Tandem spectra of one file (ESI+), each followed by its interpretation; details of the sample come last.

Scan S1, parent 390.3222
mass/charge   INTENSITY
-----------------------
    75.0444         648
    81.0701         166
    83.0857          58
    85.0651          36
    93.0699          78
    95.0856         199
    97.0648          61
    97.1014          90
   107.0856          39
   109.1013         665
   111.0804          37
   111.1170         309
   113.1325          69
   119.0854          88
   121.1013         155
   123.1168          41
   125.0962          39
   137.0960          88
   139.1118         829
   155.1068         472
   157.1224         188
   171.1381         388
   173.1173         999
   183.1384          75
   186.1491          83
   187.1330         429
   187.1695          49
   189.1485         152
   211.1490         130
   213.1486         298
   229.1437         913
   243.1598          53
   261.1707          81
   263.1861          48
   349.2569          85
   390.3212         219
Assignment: Ion formula probably C21H44NO5+. Estimated probability 0.67. Observed at 678 s.
Peaks: 390.3212: C21H44NO5+ precursor | 263.1861: C13H27O5+ | 261.1707: C13H25O5+ | 213.1486: C12H21O3+ | 211.1490: C16H19+ | 189.1485: C10H21O3+ | 187.1695: C11H23O2+ | 187.1330: C10H19O3+ | 186.1491: C10H20NO2+ | 183.1384: C11H19O2+ | 173.1173: C9H17O3+ | 171.1381: C10H19O2+ | 157.1224: C9H17O2+ | 155.1068: C9H15O2+ | 139.1118: C9H15O+ | 137.0960: C9H13O+ | 123.1168: C9H15+ | 121.1013: C9H13+ | 119.0854: C9H11+ | 113.1325: C8H17+ | 111.1170: C8H15+ | 109.1013: C8H13+ | 97.1014: C7H13+ | 97.0648: C6H9O+ | 95.0856: C7H11+ | 93.0699: C7H9+ | 83.0857: C6H11+ | 81.0701: C6H9+ | 75.0444: C3H7O2+

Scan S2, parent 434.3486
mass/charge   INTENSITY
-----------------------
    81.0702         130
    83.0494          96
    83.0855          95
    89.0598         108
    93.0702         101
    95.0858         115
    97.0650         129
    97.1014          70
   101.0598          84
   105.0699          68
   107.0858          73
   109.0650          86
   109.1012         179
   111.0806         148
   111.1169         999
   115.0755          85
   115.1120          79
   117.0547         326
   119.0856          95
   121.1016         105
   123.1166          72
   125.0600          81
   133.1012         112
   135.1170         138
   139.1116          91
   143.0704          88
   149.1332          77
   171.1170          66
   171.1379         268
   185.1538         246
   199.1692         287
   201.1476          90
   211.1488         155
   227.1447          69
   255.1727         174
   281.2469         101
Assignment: Likely formula C23H44O6 ([M+NH4]+, ion C23H48NO6+). This scan alone may not settle the call. Estimated probability 0.83. Observed at 679 s.
Peaks: 211.1488: C16H19+ | 199.1692: C12H23O2+ | 185.1538: C11H21O2+ | 171.1379: C10H19O2+ | 171.1170: C13H15+ | 149.1332: C11H17+ | 143.0704: C7H11O3+ | 139.1116: C9H15O+ | 135.1170: C10H15+ | 133.1012: C10H13+ | 125.0600: C7H9O2+ | 123.1166: C9H15+ | 121.1016: C9H13+ | 119.0856: C9H11+ | 117.0547: C5H9O3+ | 115.1120: C7H15O+ | 115.0755: C6H11O2+ | 111.1169: C8H15+ | 111.0806: C7H11O+ | 109.1012: C8H13+ | 109.0650: C7H9O+ | 107.0858: C8H11+ | 105.0699: C8H9+ | 101.0598: C5H9O2+ | 97.1014: C7H13+ | 97.0650: C6H9O+ | 95.0858: C7H11+ | 93.0702: C7H9+ | 83.0855: C6H11+ | 83.0494: C5H7O+ | 81.0702: C6H9+

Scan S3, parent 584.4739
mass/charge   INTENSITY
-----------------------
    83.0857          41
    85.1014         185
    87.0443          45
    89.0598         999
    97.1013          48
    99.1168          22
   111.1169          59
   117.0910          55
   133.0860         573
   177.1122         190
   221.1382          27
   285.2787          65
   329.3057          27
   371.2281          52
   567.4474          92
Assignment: [M+NH4]+ of C30H62O9; a weak lead is CCCCCCCCCCCCCCOCCOCCOCCOCCOCCOCCOCCOCCO or something close to it. Likely class: Organooxygen compounds. Estimated probability 0.65. Observed at 680 s.
Possible structures for C30H62O9 [M+NH4]+ (probability): CCCCCCCCCCCCCCOCCOCCOCCOCCOCCOCCOCCOCCO 65% | other 35%
Peaks: 567.4474: C30H63O9+ | 371.2281: C16H35O9+ | 285.2787: C18H37O2+ | 177.1122: C8H17O4+ | 133.0860: C6H13O3+ | 117.0910: C6H13O2+ | 111.1169: C8H15+ | 97.1013: C7H13+ | 89.0598: C4H9O2+ | 87.0443: C4H7O2+ | 85.1014: C6H13+ | 83.0857: C6H11+

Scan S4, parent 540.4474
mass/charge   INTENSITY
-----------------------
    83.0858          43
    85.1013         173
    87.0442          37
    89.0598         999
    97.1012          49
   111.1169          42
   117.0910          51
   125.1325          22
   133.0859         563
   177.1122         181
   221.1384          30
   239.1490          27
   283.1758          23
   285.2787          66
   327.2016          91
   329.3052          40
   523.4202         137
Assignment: [M+NH4]+ of C28H58O8; a weak lead is CCCCCCCCCCCCCCOCCOCCOCCOCCOCCOCCOCCO or something close to it. Estimated probability 0.53. Observed at 680 s.
Possible structures for C28H58O8 [M+NH4]+ (probability): CCCCCCCCCCCCCCOCCOCCOCCOCCOCCOCCOCCO 53% | other 47%
Peaks: 523.4202: C28H59O8+ | 327.2016: C14H31O8+ | 285.2787: C18H37O2+ | 117.0910: C6H13O2+ | 111.1169: C8H15+ | 97.1012: C7H13+ | 85.1013: C6H13+ | 83.0858: C6H11+

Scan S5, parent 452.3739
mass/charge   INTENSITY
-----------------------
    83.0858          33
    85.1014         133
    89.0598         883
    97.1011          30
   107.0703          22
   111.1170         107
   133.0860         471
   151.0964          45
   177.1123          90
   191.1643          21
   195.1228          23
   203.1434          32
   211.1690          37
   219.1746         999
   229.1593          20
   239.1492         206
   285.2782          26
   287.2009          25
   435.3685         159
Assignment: Ion formula probably C27H50NO4+. Another ion of the same compound would help confirm this. Estimated probability 0.60. Observed at 681 s.
Peaks: 219.1746: C15H23O+ | 151.0964: C6H15O4+ | 111.1170: C8H15+ | 85.1014: C6H13+

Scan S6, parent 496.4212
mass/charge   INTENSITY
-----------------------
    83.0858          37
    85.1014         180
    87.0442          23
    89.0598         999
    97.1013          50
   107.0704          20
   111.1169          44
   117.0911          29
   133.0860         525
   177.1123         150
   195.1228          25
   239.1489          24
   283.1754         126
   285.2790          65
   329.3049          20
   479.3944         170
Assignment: [M+NH4]+ of C26H54O7; a weak lead is 3,6,9,12,15,18-Hexaoxadotriacontan-1-ol, CCCCCCCCCCCCCCOCCOCCOCCOCCOCCOCCO or something close to it. Likely class: Organooxygen compounds. Estimated probability 0.59. Observed at 681 s.
Possible structures for C26H54O7 [M+NH4]+ (probability): 3,6,9,12,15,18-Hexaoxadotriacontan-1-ol, CCCCCCCCCCCCCCOCCOCCOCCOCCOCCOCCO 59% | other 41%
Peaks: 479.3944: C26H55O7+ | 283.1754: C12H27O7+ | 111.1169: C8H15+ | 97.1013: C7H13+ | 85.1014: C6H13+

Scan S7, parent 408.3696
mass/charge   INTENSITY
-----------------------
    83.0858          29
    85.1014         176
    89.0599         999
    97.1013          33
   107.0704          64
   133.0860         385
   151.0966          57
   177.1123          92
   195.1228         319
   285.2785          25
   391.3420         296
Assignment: [M+NH4]+ of C22H46O5; a weak lead is 2-[2-[2-(2-tetradecoxyethoxy)ethoxy]ethoxy]ethanol, CCCCCCCCCCCCCCOCCOCCOCCOCCO or something close to it. Likely class: Organooxygen compounds. Estimated probability 0.69. Observed at 682 s.
Possible structures for C22H46O5 [M+NH4]+ (probability): 2-[2-[2-(2-tetradecoxyethoxy)ethoxy]ethoxy]ethanol, CCCCCCCCCCCCCCOCCOCCOCCOCCO 69% | other 31%
Peaks: 391.3420: C22H47O5+ | 195.1228: C8H19O5+ | 151.0966: C6H15O4+ | 107.0704: C4H11O3+ | 85.1014: C6H13+

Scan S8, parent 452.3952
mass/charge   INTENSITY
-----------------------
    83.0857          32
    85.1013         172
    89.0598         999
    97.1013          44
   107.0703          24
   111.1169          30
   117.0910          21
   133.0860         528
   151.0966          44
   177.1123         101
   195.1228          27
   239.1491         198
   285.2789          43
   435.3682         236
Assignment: [M+NH4]+ of C24H50O6; probably CCCCCCCCCCCCCCOCCOCCOCCOCCOCCO or a near isomer. Estimated probability 0.73. Observed at 682 s.
Possible structures for C24H50O6 [M+NH4]+ (probability): CCCCCCCCCCCCCCOCCOCCOCCOCCOCCO 73% | other 27%
Peaks: 435.3682: C24H51O6+ | 239.1491: C10H23O6+ | 151.0966: C6H15O4+ | 97.1013: C7H13+ | 85.1013: C6H13+

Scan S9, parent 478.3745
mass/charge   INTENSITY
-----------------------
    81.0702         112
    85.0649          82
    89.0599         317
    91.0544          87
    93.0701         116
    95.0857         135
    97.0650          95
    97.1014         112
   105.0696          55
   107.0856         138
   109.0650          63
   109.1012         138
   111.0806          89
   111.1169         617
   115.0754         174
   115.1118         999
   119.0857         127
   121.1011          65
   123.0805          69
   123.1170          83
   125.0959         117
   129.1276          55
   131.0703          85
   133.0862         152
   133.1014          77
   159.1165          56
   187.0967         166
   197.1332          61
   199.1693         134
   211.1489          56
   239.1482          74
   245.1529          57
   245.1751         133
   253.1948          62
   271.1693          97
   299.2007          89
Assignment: Ion formula probably C25H52NO7+. Estimated probability 0.65. Observed at 682 s.
Peaks: 253.1948: C19H25+ | 245.1751: C13H25O4+ | 245.1529: C16H21O2+ | 239.1482: C10H23O6+ | 211.1489: C16H19+ | 199.1693: C12H23O2+ | 197.1332: C15H17+ | 187.0967: C9H15O4+ | 159.1165: C12H15+ | 133.1014: C10H13+ | 131.0703: C6H11O3+ | 129.1276: C8H17O+ | 125.0959: C8H13O+ | 123.1170: C9H15+ | 123.0805: C8H11O+ | 121.1011: C9H13+ | 119.0857: C9H11+ | 115.1118: C7H15O+ | 115.0754: C6H11O2+ | 111.1169: C8H15+ | 111.0806: C7H11O+ | 109.1012: C8H13+ | 109.0650: C7H9O+ | 107.0856: C8H11+ | 105.0696: C8H9+ | 97.1014: C7H13+ | 97.0650: C6H9O+ | 95.0857: C7H11+ | 93.0701: C7H9+ | 91.0544: C7H7+ | 85.0649: C5H9O+ | 81.0702: C6H9+

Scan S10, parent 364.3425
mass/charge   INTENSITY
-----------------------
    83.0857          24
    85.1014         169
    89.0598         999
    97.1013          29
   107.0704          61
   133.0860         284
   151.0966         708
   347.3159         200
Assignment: [M+NH4]+ of C20H42O4; a weak lead is 2-[2-(2-tetradecoxyethoxy)ethoxy]ethanol, CCCCCCCCCCCCCCOCCOCCOCCO or something close to it. Estimated probability 0.61. Observed at 684 s.
Possible structures for C20H42O4 [M+NH4]+ (probability): 2-[2-(2-tetradecoxyethoxy)ethoxy]ethanol, CCCCCCCCCCCCCCOCCOCCOCCO 61% | other 39%
Peaks: 347.3159: C20H43O4+ | 151.0966: C6H15O4+ | 107.0704: C4H11O3+ | 85.1014: C6H13+

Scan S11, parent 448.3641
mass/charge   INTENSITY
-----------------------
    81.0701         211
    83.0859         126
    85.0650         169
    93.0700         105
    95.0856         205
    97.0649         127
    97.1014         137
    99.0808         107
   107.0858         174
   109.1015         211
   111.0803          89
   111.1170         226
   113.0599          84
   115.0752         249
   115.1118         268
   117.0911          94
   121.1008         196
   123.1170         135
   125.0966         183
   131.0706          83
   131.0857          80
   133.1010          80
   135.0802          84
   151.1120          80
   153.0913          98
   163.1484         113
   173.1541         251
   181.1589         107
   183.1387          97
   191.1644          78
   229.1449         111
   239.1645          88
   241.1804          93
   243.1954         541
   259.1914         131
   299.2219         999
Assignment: Likely formula C24H46O6 ([M+NH4]+, ion C24H50NO6+). This scan alone may not settle the call. Estimated probability 0.87. Observed at 684 s.
Peaks: 259.1914: C14H27O4+ | 243.1954: C14H27O3+ | 241.1804: C14H25O3+ | 239.1645: C14H23O3+ | 191.1644: C10H23O3+ | 183.1387: C11H19O2+ | 181.1589: C12H21O+ | 173.1541: C10H21O2+ | 163.1484: C12H19+ | 153.0913: C9H13O2+ | 151.1120: C10H15O+ | 135.0802: C9H11O+ | 133.1010: C10H13+ | 131.0857: C10H11+ | 131.0706: C6H11O3+ | 125.0966: C8H13O+ | 123.1170: C9H15+ | 121.1008: C9H13+ | 117.0911: C6H13O2+ | 115.1118: C7H15O+ | 115.0752: C6H11O2+ | 113.0599: C6H9O2+ | 111.1170: C8H15+ | 111.0803: C7H11O+ | 109.1015: C8H13+ | 107.0858: C8H11+ | 99.0808: C6H11O+ | 97.1014: C7H13+ | 97.0649: C6H9O+ | 95.0856: C7H11+ | 93.0700: C7H9+ | 85.0650: C5H9O+ | 83.0859: C6H11+ | 81.0701: C6H9+

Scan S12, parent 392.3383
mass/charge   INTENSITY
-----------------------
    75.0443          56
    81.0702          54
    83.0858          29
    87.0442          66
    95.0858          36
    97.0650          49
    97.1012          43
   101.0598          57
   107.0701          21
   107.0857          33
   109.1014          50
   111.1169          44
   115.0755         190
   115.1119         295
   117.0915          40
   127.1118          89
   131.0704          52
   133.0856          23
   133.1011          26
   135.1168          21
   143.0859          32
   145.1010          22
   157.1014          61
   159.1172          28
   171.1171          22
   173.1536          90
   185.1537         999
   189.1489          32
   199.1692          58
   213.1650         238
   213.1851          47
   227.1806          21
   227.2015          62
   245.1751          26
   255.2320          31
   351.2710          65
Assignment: Ranked ion formulas (unconfirmed): C21H46NO5+ 0.46. Fragments with one fitting formula: 173.1536 C10H21O2+, 157.1014 C12H13+, 131.0704 C6H11O3+, 127.1118 C8H15O+, 115.1119 C7H15O+, 115.0755 C6H11O2+, 109.1014 C8H13+, 101.0598 C5H9O2+, 87.0442 C4H7O2+, 81.0702 C6H9+, 75.0443 C3H7O2+. Observed at 685 s.

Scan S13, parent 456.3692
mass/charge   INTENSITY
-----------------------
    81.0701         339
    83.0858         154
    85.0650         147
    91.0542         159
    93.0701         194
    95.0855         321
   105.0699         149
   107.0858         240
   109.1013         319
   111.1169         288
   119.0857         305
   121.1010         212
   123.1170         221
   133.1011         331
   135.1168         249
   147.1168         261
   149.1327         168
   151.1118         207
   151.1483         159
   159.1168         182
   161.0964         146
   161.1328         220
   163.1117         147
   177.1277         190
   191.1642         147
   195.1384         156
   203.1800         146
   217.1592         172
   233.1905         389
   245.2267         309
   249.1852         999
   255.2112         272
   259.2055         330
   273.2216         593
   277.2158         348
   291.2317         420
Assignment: Ion formula probably C26H50NO5+. Another ion of the same compound would help confirm this. Estimated probability 0.68. Observed at 686 s.
Peaks: 249.1852: C16H25O2+ | 245.2267: C18H29+ | 233.1905: C16H25O+ | 217.1592: C15H21O+ | 203.1800: C15H23+ | 195.1384: C12H19O2+ | 191.1642: C10H23O3+ | 177.1277: C12H17O+ | 163.1117: C11H15O+ | 161.1328: C12H17+ | 161.0964: C11H13O+ | 159.1168: C12H15+ | 151.1483: C11H19+ | 151.1118: C10H15O+ | 149.1327: C11H17+ | 147.1168: C11H15+ | 135.1168: C10H15+ | 133.1011: C10H13+ | 123.1170: C9H15+ | 121.1010: C9H13+ | 119.0857: C9H11+ | 111.1169: C8H15+ | 109.1013: C8H13+ | 107.0858: C8H11+ | 105.0699: C8H9+ | 95.0855: C7H11+ | 93.0701: C7H9+ | 91.0542: C7H7+ | 85.0650: C5H9O+ | 83.0858: C6H11+ | 81.0701: C6H9+

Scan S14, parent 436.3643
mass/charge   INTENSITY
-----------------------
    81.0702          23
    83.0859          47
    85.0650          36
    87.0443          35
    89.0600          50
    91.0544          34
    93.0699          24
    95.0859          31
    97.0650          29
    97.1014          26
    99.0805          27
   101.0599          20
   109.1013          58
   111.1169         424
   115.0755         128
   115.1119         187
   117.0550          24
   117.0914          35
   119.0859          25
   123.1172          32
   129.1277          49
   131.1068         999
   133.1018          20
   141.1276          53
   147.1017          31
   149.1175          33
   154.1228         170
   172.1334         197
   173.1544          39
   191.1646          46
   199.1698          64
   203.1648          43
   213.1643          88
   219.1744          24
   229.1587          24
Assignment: Likely formula C23H46O6 ([M+NH4]+, ion C23H50NO6+). This scan alone may not settle the call. Estimated probability 0.78. Observed at 687 s.
Peaks: 213.1643: C16H21+ | 203.1648: C11H23O3+ | 199.1698: C12H23O2+ | 191.1646: C10H23O3+ | 172.1334: C9H18NO2+ | 154.1228: C9H16NO+ | 141.1276: C9H17O+ | 131.1068: C7H15O2+ | 129.1277: C8H17O+ | 115.1119: C7H15O+ | 115.0755: C6H11O2+ | 111.1169: C8H15+ | 109.1013: C8H13+ | 83.0859: C6H11+

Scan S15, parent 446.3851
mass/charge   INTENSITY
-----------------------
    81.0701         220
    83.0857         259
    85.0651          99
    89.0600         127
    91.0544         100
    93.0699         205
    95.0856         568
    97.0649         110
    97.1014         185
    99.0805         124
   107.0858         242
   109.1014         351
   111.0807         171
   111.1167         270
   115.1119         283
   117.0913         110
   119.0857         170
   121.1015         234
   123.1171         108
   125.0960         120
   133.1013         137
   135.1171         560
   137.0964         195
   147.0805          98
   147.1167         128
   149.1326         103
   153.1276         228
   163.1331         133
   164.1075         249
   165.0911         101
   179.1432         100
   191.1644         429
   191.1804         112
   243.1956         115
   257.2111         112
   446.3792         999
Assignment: Ranked ion formulas (unconfirmed): C25H52NO5+ 0.85. Assuming C25H52NO5+: peaks explained: 257.2111 C15H29O3+, 243.1956 C14H27O3+, 191.1804 C14H23+, 191.1644 C10H23O3+, 179.1432 C12H19O+, 165.0911 C10H13O2+, 164.1075 C10H14NO+, 163.1331 C8H19O3+, 153.1276 C10H17O+, 149.1326 C11H17+, 147.1167 C11H15+, 147.0805 C10H11O+, 137.0964 C9H13O+, 135.1171 C10H15+, 133.1013 C10H13+, 125.0960 C8H13O+, 123.1171 C9H15+, 121.1015 C9H13+, 119.0857 C9H11+, 117.0913 C6H13O2+, 115.1119 C7H15O+, 111.1167 C8H15+, 111.0807 C7H11O+, 109.1014 C8H13+, 107.0858 C8H11+, 99.0805 C6H11O+, 97.1014 C7H13+, 97.0649 C6H9O+, 95.0856 C7H11+, 93.0699 C7H9+, 91.0544 C7H7+, 85.0651 C5H9O+, 83.0857 C6H11+, 81.0701 C6H9+. Observed at 688 s.

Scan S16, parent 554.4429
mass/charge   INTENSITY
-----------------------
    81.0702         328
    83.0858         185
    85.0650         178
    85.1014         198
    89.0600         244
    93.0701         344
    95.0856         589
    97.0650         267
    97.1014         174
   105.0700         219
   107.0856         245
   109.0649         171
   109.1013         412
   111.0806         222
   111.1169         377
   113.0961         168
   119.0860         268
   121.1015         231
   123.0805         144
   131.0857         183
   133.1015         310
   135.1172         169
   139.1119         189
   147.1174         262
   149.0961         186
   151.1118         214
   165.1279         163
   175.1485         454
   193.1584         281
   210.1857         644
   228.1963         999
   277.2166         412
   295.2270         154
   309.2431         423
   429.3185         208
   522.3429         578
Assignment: Ranked ion formulas (unconfirmed): C32H60NO6+ 0.87. Top candidate: [M+NH4]+ of C32H56O6. Assuming C32H60NO6+: fragments: 309.2431 C19H33O3+, 295.2270 C18H31O3+, 277.2166 C18H29O2+, 228.1963 C13H26NO2+, 210.1857 C13H24NO+, 193.1584 C13H21O+, 175.1485 C13H19+, 165.1279 C11H17O+, 151.1118 C10H15O+, 149.0961 C10H13O+, 147.1174 C11H15+, 139.1119 C9H15O+, 135.1172 C10H15+, 133.1015 C10H13+, 131.0857 C10H11+, 123.0805 C8H11O+, 121.1015 C9H13+, 119.0860 C9H11+, 113.0961 C7H13O+, 111.1169 C8H15+, 111.0806 C7H11O+, 109.1013 C8H13+, 109.0649 C7H9O+, 107.0856 C8H11+, 105.0700 C8H9+, 97.1014 C7H13+, 97.0650 C6H9O+, 95.0856 C7H11+, 93.0701 C7H9+, 85.1014 C6H13+, 85.0650 C5H9O+, 83.0858 C6H11+, 81.0702 C6H9+. Observed at 688 s.

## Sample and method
Source given for the study: environmental samples
Acquired on: Q Exactive
Preparation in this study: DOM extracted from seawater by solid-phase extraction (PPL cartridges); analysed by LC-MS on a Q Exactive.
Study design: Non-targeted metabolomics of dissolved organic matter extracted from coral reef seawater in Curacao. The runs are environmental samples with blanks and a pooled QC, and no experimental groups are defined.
Method: Q Exactive LC-MS
Setting: coral reef
Material: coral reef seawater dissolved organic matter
Extract: solid-phase extraction (PPL)
Data set: DOM - Curacao Coral Reef
Tags: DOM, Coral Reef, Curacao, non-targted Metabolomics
